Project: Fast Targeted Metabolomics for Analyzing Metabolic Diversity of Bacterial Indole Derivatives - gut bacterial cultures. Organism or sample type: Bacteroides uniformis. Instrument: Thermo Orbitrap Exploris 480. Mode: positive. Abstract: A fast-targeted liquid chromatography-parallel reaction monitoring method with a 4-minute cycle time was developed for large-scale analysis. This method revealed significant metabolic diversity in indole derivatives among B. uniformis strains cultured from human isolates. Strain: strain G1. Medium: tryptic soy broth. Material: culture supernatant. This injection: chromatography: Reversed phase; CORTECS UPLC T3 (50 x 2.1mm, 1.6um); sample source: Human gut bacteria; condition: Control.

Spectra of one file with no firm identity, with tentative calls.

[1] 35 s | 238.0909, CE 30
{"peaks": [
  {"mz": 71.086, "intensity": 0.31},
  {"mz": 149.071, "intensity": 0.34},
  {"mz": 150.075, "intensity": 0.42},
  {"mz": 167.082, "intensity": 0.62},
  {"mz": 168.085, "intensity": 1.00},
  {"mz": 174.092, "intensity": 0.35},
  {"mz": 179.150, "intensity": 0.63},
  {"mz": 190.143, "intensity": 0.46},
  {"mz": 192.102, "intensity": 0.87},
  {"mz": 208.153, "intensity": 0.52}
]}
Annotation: Best ion formula, uncertain: C11H13N2O4+. The selected precursor is its M+1 isotope peak.

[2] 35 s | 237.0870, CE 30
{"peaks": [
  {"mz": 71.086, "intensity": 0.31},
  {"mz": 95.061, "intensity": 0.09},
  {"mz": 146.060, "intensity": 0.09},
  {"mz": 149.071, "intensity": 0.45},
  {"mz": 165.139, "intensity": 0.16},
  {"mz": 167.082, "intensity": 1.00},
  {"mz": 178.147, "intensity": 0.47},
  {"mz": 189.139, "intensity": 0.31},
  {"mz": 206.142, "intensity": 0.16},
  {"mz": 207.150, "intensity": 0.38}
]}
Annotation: The ion is C11H13N2O4+. This scan alone may not settle the call.

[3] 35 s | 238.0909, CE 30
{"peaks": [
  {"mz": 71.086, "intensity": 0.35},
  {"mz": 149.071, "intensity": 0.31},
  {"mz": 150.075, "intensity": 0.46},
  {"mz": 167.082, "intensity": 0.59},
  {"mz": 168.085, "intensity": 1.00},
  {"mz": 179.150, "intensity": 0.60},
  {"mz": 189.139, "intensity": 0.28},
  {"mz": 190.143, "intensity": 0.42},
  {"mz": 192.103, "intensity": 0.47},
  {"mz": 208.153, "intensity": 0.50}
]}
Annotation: Best ion formula, uncertain: C11H13N2O4+. The selected precursor is its M+1 isotope peak.
